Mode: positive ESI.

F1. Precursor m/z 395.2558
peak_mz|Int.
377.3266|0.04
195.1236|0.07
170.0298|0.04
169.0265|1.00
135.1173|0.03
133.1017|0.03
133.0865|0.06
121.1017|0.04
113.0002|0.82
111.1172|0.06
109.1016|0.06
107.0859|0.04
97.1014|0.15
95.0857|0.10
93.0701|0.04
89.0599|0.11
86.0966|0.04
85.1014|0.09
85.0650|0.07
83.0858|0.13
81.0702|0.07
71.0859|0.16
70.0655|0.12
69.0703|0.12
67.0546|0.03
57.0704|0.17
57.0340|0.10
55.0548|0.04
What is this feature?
By mass alone: 133.0865 C6H13O3+, 111.1172 C8H15+, 109.1016 C8H13+, 97.1014 C7H13+, 95.0857 C7H11+, 89.0599 C4H9O2+, 85.1014 C6H13+, 85.0650 C5H9O+, 83.0858 C6H11+, 81.0702 C6H9+, 71.0859 C5H11+, 70.0655 C4H8N+, 69.0703 C5H9+, 57.0704 C4H9+, 57.0340 C3H5O+. Elutes at 329 s.

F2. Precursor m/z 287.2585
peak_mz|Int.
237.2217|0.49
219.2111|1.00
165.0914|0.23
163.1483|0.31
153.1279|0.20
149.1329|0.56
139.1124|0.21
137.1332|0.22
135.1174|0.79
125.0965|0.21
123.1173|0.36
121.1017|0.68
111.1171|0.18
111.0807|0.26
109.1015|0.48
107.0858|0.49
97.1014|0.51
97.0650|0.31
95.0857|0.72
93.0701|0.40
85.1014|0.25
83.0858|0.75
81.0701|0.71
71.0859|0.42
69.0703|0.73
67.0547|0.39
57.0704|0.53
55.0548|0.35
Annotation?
By mass alone: 111.1171 C8H15+, 97.1014 C7H13+, 85.1014 C6H13+, 83.0858 C6H11+, 81.0701 C6H9+, 71.0859 C5H11+, 69.0703 C5H9+, 67.0547 C5H7+, 57.0704 C4H9+, 55.0548 C4H7+. Elutes at 330 s.

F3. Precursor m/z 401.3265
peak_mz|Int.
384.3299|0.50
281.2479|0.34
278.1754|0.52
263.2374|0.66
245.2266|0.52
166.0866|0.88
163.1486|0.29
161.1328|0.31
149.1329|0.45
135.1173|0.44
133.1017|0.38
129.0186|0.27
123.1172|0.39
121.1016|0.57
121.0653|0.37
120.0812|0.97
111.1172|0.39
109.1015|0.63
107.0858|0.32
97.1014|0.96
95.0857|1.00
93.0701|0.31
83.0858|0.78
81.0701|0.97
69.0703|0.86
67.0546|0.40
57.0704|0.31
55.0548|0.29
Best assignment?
By mass alone: 163.1486 C12H19+, 161.1328 C12H17+, 149.1329 C11H17+, 135.1173 C10H15+, 133.1017 C10H13+, 129.0186 C5H5O4+, 123.1172 C9H15+, 121.1016 C9H13+, 121.0653 C8H9O+, 120.0812 C8H10N+, 111.1172 C8H15+, 109.1015 C8H13+, 107.0858 C8H11+, 97.1014 C7H13+, 95.0857 C7H11+, 93.0701 C7H9+, 83.0858 C6H11+, 81.0701 C6H9+, 69.0703 C5H9+, 67.0546 C5H7+, 57.0704 C4H9+, 55.0548 C4H7+. Possible markers: 120.0812 (phenylalanine immonium). Elutes at 335 s.

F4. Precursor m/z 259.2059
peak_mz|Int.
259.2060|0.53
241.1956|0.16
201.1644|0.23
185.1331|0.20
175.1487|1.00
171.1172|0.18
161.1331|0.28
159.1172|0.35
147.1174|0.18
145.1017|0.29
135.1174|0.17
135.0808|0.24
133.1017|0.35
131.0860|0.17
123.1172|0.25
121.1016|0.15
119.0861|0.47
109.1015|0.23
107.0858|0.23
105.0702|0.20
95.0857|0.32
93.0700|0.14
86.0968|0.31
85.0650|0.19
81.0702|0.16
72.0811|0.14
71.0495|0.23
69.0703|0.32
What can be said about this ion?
Precursor loses H2O to 241.1956. By mass alone: 171.1172 C13H15+, 161.1331 C12H17+, 159.1172 C12H15+, 147.1174 C11H15+, 145.1017 C11H13+, 135.1174 C10H15+, 135.0808 C9H11O+, 133.1017 C10H13+, 131.0860 C10H11+, 123.1172 C9H15+, 121.1016 C9H13+, 119.0861 C9H11+, 109.1015 C8H13+, 107.0858 C8H11+, 105.0702 C8H9+, 95.0857 C7H11+, 93.0700 C7H9+, 85.0650 C5H9O+, 81.0702 C6H9+, 71.0495 C4H7O+, 69.0703 C5H9+. Elutes at 336 s.

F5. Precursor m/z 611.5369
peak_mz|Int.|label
611.5367|0.06|C36H71N2O5+ (precursor)
369.3122|0.07|C21H41N2O3+
365.3169|0.04|C22H41N2O2+
352.3054|0.03|
352.2851|0.04|C21H38NO3+
351.3012|0.15|C21H39N2O2+
333.2900|0.04|
310.3113|0.06|C20H40NO+
282.2798|0.06|C18H36NO+
141.0665|0.03|
123.1172|0.03|
121.1019|0.04|C9H13+
116.0904|0.06|
116.0710|0.10|C5H10NO2+
115.0870|1.00|C5H11N2O+
109.1016|0.04|C8H13+
107.0858|0.03|
97.1015|0.06|C7H13+
97.0763|0.03|
95.0858|0.08|C7H11+
89.0599|0.04|
83.0857|0.07|C6H11+
81.0702|0.07|C6H9+
70.0655|0.43|C4H8N+
69.0703|0.07|C5H9+
67.0547|0.03|
59.0496|0.03|
57.0704|0.04|C4H9+
Annotation?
[M+H]+ of C36H70N2O5; a weak lead is 5-amino-2-(9-tridecanoyloxyoctadecanoylamino)pentanoic acid, CCCCCCCCCCCCC(=O)OC(CCCCCCCCC)CCCCCCCC(=O)NC(CCCN)C(=O)O or something close to it. Elutes at 349 s.

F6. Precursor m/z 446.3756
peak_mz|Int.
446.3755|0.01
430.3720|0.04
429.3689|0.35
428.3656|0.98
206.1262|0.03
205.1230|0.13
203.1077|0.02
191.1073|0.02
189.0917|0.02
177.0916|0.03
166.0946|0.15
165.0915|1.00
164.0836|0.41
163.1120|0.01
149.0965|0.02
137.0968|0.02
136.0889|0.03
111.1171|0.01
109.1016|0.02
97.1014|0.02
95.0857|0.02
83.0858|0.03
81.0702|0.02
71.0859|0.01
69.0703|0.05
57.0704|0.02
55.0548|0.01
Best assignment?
Formula candidates: C27H48N3O2+ (score 0.81, explains 78%). Top candidate: [M+H]+ of C27H47N3O2. If C27H48N3O2+: assigned ions: 428.3656 C27H46N3O+, 205.1230 C13H17O2+, 165.0915 C10H13O2+, 69.0703 C5H9+. Precursor loses H2O to 428.3656. Elutes at 354 s.

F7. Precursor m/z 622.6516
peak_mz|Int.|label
622.6493|0.05|C41H84NO2+ (precursor)
606.6173|0.08|
605.6450|0.05|
604.6410|0.14|C41H82NO+
355.3768|0.07|
354.3736|0.22|C23H48NO+
340.3579|0.09|C22H46NO+
286.3109|0.12|C18H40NO+
284.2953|0.07|C18H38NO+
283.3193|0.05|
282.3159|0.20|C19H40N+
269.3037|0.20|
268.3004|1.00|C18H38N+
265.2726|0.06|
264.2691|0.31|C18H34N+
254.2849|0.06|C17H36N+
250.2533|0.05|C17H32N+
236.2377|0.09|C16H30N+
97.1014|0.10|C7H13+
95.0857|0.07|C7H11+
83.0858|0.09|C6H11+
81.0701|0.05|C6H9+
71.0859|0.06|C5H11+
69.0703|0.10|C5H9+
60.0449|0.05|C2H6NO+
59.0497|0.07|C3H7O+
57.0705|0.07|C4H9+
55.0548|0.05|C4H7+
Identity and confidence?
Ion C41H84NO2+, likely [M+H]+ of C41H83NO2; structure open. A better scan would help confirm this. Elutes at 355 s.

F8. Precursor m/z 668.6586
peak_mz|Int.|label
651.6489|0.13|
650.6407|0.17|
649.6698|0.10|
368.3903|0.08|C24H50NO+
328.3207|0.10|
310.3106|0.16|C20H40NO+
300.2899|0.18|C18H38NO2+
292.3000|0.11|C20H38N+
284.2951|0.08|C18H38NO+
282.2794|0.38|C18H36NO+
271.2828|0.08|
270.2798|0.11|C17H36NO+
266.2845|0.07|C18H36N+
265.2716|0.07|
265.2534|0.07|C18H33O+
264.2689|0.31|C18H34N+
252.2691|0.07|C17H34N+
109.1014|0.10|C8H13+
97.1015|0.10|C7H13+
95.0856|0.17|C7H11+
83.0857|0.14|C6H11+
81.0701|0.17|C6H9+
71.0859|0.14|C5H11+
69.0703|0.09|C5H9+
67.0546|0.12|C5H7+
60.0449|1.00|C2H6NO+
59.0497|0.13|C3H7O+
57.0704|0.15|C4H9+
What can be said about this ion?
Likely the lipid Cer 42:0;O3 (C42H85NO4, [M+H]+). Elutes at 362 s.

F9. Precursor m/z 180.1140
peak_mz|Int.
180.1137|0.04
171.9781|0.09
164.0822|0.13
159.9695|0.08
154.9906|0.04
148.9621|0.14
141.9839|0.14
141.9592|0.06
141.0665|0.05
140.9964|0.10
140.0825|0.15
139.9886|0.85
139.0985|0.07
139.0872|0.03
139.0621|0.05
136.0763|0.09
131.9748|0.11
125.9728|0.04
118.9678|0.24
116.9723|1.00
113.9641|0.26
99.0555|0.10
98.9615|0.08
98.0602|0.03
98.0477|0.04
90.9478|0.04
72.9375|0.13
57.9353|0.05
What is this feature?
By mass alone: 140.0825 C6H10N3O+, 139.0985 C6H11N4+, 136.0763 C8H10NO+, 99.0555 C4H7N2O+. Elutes at 375 s.

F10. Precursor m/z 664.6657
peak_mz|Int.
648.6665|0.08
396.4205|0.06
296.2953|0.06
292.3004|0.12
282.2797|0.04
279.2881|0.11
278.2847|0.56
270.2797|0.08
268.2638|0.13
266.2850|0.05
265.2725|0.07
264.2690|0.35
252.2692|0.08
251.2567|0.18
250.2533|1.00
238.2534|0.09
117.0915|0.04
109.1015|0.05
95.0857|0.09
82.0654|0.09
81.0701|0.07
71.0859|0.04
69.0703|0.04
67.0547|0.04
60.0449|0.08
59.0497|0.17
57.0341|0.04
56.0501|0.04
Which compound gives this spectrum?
By mass alone: 109.1015 C8H13+, 95.0857 C7H11+, 82.0654 C5H8N+, 81.0701 C6H9+, 60.0449 C2H6NO+, 59.0497 C3H7O+. Elutes at 383 s.

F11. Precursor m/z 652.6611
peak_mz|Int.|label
636.6140|0.19|
635.6541|0.37|
634.6498|0.82|C42H84NO2+
368.3892|0.42|C24H50NO+
314.2880|0.37|
302.3057|0.23|C18H40NO2+
297.2608|0.19|
294.3159|0.19|C20H40N+
285.2982|0.21|
284.2952|0.96|C18H38NO+
282.2796|0.30|C18H36NO+
266.2852|1.00|C18H36N+
265.2722|0.76|
264.2689|0.89|C18H34N+
256.2634|0.18|C16H34NO+
109.1015|0.43|C8H13+
97.1013|0.34|C7H13+
95.0857|0.83|C7H11+
83.0857|0.31|C6H11+
81.0701|0.56|C6H9+
71.0859|0.23|C5H11+
70.0655|0.30|C4H8N+
69.0702|0.30|C5H9+
67.0546|0.44|C5H7+
61.0111|0.24|
60.0449|0.72|C2H6NO+
59.0496|0.26|C3H7O+
57.0704|0.31|C4H9+
Best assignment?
Ion C42H86NO3+, likely [M+H]+ of C42H85NO3; structure open. Elutes at 396 s.

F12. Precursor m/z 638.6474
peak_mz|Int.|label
621.6360|0.43|
620.6348|0.98|C41H82NO2+
354.3732|0.51|C23H48NO+
340.3575|0.20|C22H46NO+
310.3106|0.45|C20H40NO+
309.3268|0.22|
302.3058|0.21|C18H40NO2+
285.2984|0.21|
284.2953|1.00|C18H38NO+
282.2796|0.19|C18H36NO+
269.3040|0.22|
268.3008|0.36|C18H38N+
266.2855|0.50|C18H36N+
265.2727|0.41|
264.2692|0.33|C18H34N+
115.0869|0.36|
109.1015|0.34|C8H13+
97.1014|0.34|C7H13+
95.0857|0.50|C7H11+
83.0857|0.25|C6H11+
81.0701|0.49|C6H9+
74.0968|0.25|C4H12N+
71.0859|0.21|C5H11+
70.0655|0.30|C4H8N+
69.0704|0.23|C5H9+
67.0546|0.34|C5H7+
60.0449|0.68|C2H6NO+
57.0704|0.24|C4H9+
Which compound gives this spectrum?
A weak lead: Cer 41:0;O2, C41H83NO3, [M+H]+. Elutes at 424 s.

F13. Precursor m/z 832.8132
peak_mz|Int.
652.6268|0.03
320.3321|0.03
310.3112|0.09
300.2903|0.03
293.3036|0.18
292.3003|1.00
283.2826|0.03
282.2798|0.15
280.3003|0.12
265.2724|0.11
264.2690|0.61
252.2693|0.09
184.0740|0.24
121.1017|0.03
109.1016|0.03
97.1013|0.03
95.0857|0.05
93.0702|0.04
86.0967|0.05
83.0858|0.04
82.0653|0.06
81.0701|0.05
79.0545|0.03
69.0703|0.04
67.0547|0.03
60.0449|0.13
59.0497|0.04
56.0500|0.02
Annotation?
By mass alone: 95.0857 C7H11+, 82.0653 C5H8N+, 81.0701 C6H9+, 60.0449 C2H6NO+. Elutes at 445 s.

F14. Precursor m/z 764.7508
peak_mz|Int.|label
269.2672|0.02|
268.2640|0.09|C17H34NO+
265.2729|0.02|
264.2688|0.07|C18H34N+
252.2692|0.02|
251.2568|0.16|
250.2534|1.00|C17H32N+
239.2568|0.02|
238.2534|0.12|C16H32N+
236.2379|0.03|
185.0776|0.02|
184.0741|0.09|
135.1174|0.02|
121.1017|0.02|
109.1017|0.02|
97.1015|0.02|
95.0857|0.04|
93.0701|0.02|
83.0857|0.03|
82.0654|0.05|C5H8N+
81.0702|0.04|
71.0860|0.02|
69.0703|0.02|
67.0547|0.03|
60.0449|0.02|
59.0497|0.06|C3H7O+
57.0705|0.02|
56.0501|0.02|
What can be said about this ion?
Ion C49H98NO4+, likely [M+H]+ of C49H97NO4; structure open. Elutes at 451 s.

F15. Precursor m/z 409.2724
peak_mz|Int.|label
184.0740|0.05|
170.0296|0.04|
169.0264|1.00|C4H10O5P+
123.1172|0.02|
121.1015|0.02|
113.0002|0.85|CH6O4P+
111.1171|0.04|C8H15+
109.1015|0.03|
97.1014|0.13|C7H13+
95.0857|0.06|C7H11+
87.0443|0.02|
85.1014|0.04|
83.0858|0.11|C6H11+
81.0701|0.06|C6H9+
75.0444|0.02|
71.0859|0.06|C5H11+
69.0703|0.08|C5H9+
67.0547|0.02|
57.0704|0.09|C4H9+
57.0340|0.08|C3H5O+
55.0548|0.04|
What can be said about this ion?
Ion C20H42O6P+, likely [M+H]+ of C20H41O6P; structure open. Elutes at 460 s.
Structure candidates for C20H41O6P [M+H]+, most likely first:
- CCCCCCCCCCCCCCCC1OCC(COP(=O)(O)OC)O1 (in silico), p=0.19
- other, p=0.81

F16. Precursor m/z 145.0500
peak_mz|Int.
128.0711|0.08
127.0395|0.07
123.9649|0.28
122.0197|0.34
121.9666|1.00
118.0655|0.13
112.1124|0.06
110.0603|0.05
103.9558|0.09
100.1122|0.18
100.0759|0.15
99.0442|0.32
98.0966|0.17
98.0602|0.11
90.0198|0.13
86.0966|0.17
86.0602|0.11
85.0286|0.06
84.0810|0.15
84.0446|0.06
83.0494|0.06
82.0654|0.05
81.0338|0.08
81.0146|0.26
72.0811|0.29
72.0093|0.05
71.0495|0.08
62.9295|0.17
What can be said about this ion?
Precursor loses CH2O2 to 99.0442. By mass alone: 127.0395 C6H7O3+, 99.0442 C5H7O2+, 85.0286 C4H5O2+, 84.0446 C4H6NO+, 83.0494 C5H7O+, 82.0654 C5H8N+, 81.0338 C5H5O+, 71.0495 C4H7O+. Elutes at 478 s.

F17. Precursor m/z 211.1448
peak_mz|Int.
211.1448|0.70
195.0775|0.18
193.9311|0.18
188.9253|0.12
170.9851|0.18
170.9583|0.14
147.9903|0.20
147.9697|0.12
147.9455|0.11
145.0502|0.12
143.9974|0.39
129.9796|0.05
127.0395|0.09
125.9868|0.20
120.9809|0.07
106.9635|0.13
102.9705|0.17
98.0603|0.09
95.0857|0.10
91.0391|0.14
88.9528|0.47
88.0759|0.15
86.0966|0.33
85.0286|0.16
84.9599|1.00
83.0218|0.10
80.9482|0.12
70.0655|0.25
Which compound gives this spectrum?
By mass alone: 98.0603 C5H8NO+, 95.0857 C7H11+, 88.0759 C4H10NO+, 86.0966 C5H12N+, 85.0286 C4H5O2+, 70.0655 C4H8N+. Possible markers: 86.0966 (leucine or isoleucine immonium), 70.0655 (proline immonium). Elutes at 504 s.

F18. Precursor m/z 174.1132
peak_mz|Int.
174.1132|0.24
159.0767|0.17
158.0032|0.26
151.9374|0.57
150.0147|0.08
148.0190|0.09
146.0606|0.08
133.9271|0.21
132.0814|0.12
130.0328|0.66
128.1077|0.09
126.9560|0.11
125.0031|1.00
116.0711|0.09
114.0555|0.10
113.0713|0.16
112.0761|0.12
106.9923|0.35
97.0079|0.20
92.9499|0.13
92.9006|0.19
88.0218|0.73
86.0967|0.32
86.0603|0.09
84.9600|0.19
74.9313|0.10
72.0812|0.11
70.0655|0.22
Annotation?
Tentative composition C8H16NO3+. Some main peaks are unassigned, so the spectrum may be mixed. Elutes at 521 s.

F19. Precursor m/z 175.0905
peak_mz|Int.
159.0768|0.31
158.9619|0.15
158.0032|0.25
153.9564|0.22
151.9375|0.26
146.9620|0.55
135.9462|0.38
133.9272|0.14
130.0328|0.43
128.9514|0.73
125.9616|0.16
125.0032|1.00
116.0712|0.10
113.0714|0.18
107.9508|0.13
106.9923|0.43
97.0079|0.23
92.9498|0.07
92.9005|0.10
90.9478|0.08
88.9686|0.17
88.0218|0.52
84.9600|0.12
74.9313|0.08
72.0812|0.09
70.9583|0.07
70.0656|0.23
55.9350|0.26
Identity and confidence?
Precursor loses C2H7N to 130.0328. By mass alone: 113.0714 C5H9N2O+, 72.0812 C4H10N+, 70.0656 C4H8N+. Possible markers: 70.0656 (proline immonium). Elutes at 535 s.

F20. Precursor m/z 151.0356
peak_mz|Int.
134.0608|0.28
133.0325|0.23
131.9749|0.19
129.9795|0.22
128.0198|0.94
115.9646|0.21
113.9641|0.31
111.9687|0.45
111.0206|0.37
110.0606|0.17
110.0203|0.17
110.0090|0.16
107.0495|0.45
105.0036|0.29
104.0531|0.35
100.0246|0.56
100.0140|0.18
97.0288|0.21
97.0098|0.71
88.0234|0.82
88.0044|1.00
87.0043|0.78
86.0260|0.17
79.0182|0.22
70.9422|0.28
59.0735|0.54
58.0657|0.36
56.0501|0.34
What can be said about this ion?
By mass alone: 97.0288 C5H5O2+. Elutes at 540 s.

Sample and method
Organism: Mus musculus
Instrument: Q-Exactive
Run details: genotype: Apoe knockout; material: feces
Dataset: ApoEKO IHC mousegut
